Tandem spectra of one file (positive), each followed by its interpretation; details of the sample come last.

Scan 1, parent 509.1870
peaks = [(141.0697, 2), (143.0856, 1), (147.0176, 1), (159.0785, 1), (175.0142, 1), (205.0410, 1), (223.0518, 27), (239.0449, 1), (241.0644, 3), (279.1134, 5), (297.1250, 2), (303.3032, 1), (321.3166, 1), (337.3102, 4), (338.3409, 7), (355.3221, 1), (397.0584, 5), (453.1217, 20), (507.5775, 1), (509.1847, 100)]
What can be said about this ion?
Likely metal adduct ion. It comes off at 279 s.

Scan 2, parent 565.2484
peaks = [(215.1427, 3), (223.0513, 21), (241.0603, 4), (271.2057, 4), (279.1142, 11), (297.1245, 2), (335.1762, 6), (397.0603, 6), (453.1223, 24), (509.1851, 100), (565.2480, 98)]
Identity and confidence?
Tentative composition C29H43O7P2+. It comes off at 279 s.
Annotated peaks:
  223.0513 C11H12O3P+
  279.1142 C15H20O3P+
  397.0603 C17H19O7P2+ (C12H24 lost)
  453.1223 C21H27O7P2+ (C8H16 lost)
  509.1851 C25H35O7P2+ (C4H8 lost)
  565.2480 C29H43O7P2+ precursor

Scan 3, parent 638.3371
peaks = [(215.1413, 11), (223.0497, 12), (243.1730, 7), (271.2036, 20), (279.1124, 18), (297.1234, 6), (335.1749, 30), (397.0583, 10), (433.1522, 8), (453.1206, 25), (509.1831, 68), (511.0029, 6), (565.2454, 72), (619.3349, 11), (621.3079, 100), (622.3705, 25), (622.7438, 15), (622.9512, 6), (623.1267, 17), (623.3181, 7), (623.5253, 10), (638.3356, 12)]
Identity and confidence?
Tentative composition C33H54NO7P2+. It comes off at 280 s.
Annotated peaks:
  223.0497 C4H17O6P2+
  243.1730 C17H23O+
  279.1124 C8H25O6P2+
  297.1234 C15H22O4P+
  397.0583 C17H19O7P2+
  433.1522 C19H31O7P2+
  453.1206 C21H27O7P2+ (C12H27N lost)
  509.1831 C25H35O7P2+ (C8H19N lost)
  565.2454 C29H43O7P2+ (C4H11N lost)
  621.3079 C33H51O7P2+ (NH3 lost)
  638.3356 C33H54NO7P2+ precursor
Chance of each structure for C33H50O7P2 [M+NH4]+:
  39% CC(C)(C)c1ccc(OP2OCC3(CO2)COP(=O)(Oc2ccc(C(C)(C)C)cc2C(C)(C)C)OC3)c(C(C)(C)C)c1
  61% something else

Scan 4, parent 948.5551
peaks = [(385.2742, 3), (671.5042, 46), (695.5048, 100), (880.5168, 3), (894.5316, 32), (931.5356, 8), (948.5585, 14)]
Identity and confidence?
Tentative composition C51H83NO13P+. It comes off at 286 s.
Annotated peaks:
  931.5356 C51H80O13P+ (NH3 lost)
  948.5585 C51H83NO13P+ precursor

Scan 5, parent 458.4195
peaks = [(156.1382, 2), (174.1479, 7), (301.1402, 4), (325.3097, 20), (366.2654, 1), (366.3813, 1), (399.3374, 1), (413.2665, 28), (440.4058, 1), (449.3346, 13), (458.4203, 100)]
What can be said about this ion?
Tentative composition C27H56NO4+. It comes off at 293 s.

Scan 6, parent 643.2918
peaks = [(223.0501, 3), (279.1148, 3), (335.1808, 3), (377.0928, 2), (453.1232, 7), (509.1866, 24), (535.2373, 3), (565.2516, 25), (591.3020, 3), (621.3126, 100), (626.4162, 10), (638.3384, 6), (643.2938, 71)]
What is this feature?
Likely formula C33H50O7P2 ([M+Na]+, ion C33H50NaO7P2+). It comes off at 294 s.

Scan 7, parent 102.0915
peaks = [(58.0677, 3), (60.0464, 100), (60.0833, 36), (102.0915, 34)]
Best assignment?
Tentative composition C5H12NO+. It comes off at 297 s.

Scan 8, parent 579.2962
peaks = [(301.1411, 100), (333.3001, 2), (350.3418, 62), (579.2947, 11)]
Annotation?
Tentative composition C32H44NaO8+. A better scan would help confirm this. It comes off at 298 s.
Annotated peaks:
  301.1411 C16H22NaO4+
  579.2947 C32H44NaO8+ precursor

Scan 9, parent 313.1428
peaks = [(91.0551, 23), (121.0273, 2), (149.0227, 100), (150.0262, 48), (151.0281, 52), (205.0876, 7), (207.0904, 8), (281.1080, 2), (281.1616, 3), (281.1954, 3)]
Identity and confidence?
Likely Benzyl butyl phthalate, CCCCOC(=O)c1ccccc1C(=O)OCc1ccccc1 or a close isomer (C19H20O4, [M+H]+). A better scan would help confirm this. It comes off at 300 s.
Annotated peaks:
  91.0551 C7H7+
  149.0227 C8H5O3+ (C11H16O lost)
Chance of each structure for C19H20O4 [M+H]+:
  75% Benzyl butyl phthalate, CCCCOC(=O)c1ccccc1C(=O)OCc1ccccc1
  25% something else

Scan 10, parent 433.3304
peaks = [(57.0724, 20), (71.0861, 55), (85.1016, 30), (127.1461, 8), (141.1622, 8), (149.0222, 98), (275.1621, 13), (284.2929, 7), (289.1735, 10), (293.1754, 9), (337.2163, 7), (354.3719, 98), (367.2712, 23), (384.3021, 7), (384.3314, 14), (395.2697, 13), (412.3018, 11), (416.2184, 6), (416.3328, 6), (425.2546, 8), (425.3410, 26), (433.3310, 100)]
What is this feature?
The ion is C27H45O4+. A better scan would help confirm this. It comes off at 301 s.

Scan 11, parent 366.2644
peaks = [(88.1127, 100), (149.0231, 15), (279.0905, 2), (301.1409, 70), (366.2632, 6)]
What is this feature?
Tentative composition C21H36NO4+. A better scan would help confirm this. It comes off at 303 s.
Annotated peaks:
  88.1127 C5H14N+
  149.0231 C8H5O3+
  366.2632 C21H36NO4+ precursor

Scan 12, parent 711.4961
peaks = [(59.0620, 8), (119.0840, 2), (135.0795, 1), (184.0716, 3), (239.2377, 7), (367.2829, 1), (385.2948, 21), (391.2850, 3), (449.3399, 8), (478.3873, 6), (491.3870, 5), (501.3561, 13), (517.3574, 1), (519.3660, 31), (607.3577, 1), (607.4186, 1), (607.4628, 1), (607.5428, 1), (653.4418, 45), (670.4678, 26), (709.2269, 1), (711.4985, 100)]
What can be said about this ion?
Ranked ion formulas (unconfirmed): C42H67N2O7+ (score 0.09, explains 78%). It comes off at 304 s.

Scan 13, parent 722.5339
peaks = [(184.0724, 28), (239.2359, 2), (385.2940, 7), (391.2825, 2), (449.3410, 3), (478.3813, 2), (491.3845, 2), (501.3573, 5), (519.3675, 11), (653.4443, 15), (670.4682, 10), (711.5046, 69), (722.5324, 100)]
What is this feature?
Tentative composition C38H77NO9P+. It comes off at 304 s.

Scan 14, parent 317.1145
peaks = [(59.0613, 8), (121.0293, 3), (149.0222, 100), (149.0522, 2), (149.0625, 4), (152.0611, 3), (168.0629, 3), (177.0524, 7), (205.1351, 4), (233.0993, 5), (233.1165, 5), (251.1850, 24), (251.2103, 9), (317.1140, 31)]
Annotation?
Tentative composition C16H22KO4+. A better scan would help confirm this. It comes off at 305 s.

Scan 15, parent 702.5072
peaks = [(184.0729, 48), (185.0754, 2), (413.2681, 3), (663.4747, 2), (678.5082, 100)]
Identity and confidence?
The ion is C38H73NO8P+. It comes off at 306 s.

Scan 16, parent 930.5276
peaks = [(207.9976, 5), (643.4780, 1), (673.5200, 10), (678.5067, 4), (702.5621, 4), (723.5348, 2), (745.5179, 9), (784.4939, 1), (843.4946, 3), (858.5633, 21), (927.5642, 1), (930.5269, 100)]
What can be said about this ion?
Tentative composition C52H78NNaO10P+. This ion alone may not settle the call. It comes off at 307 s.
Annotated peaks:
  207.9976 C3H8NNaO6P+
  930.5269 C52H78NNaO10P+ precursor

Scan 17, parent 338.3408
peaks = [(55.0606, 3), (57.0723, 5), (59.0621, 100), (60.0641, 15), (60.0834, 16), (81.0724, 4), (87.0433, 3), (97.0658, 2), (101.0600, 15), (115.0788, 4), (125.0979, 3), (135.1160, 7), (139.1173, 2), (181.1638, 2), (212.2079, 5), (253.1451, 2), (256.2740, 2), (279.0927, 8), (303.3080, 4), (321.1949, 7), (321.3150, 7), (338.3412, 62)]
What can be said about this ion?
Small ions: 135.1160 C10H15+, 101.0600 C5H9O2+. It comes off at 308 s.

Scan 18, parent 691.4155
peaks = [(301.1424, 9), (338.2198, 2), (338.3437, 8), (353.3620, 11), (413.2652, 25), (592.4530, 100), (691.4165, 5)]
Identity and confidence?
Tentative composition C40H60NaO8+. A better scan would help confirm this. It comes off at 308 s.

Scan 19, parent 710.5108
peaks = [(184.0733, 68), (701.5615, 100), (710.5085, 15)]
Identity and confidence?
Tentative composition C40H73NO7P+. Some main peaks are unassigned, so the spectrum may be mixed. It comes off at 309 s.

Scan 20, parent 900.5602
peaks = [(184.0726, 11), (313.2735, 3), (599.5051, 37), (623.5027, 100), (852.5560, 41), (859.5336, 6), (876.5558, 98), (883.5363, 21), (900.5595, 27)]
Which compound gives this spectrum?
Tentative composition C47H83NO13P+. It comes off at 309 s.
Annotated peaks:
  184.0726 C5H15NO4P+
  599.5051 C39H67O4+
  859.5336 C45H80O13P+ (C2H3N lost)
  883.5363 C47H80O13P+ (NH3 lost)
  900.5595 C47H83NO13P+ precursor

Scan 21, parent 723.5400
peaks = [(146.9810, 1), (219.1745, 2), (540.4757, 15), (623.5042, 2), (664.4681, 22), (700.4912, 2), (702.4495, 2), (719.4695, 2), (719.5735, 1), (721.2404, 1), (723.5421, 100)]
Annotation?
A weak lead: SM 34:2;O2, C39H77N2O6P, [M+Na]+. It comes off at 311 s.
Annotated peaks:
  219.1745 C15H23O+
  664.4681 C36H68NNaO6P+ (C3H9N lost)
  723.5421 C39H77N2NaO6P+ precursor

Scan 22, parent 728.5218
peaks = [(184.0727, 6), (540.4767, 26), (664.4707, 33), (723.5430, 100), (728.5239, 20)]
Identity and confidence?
Tentative composition C40H75NO8P+. A better scan would help confirm this. Some main peaks are unassigned, so the spectrum may be mixed. It comes off at 311 s.

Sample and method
Organism: Mus musculus
Run details: genotype: ABCA1/ABCG1 double knockout, RPE specific (Tyrosinase Cre); method: QTOF positive mode; time: 1 year old; sex: female; material: retinal tissue
Study: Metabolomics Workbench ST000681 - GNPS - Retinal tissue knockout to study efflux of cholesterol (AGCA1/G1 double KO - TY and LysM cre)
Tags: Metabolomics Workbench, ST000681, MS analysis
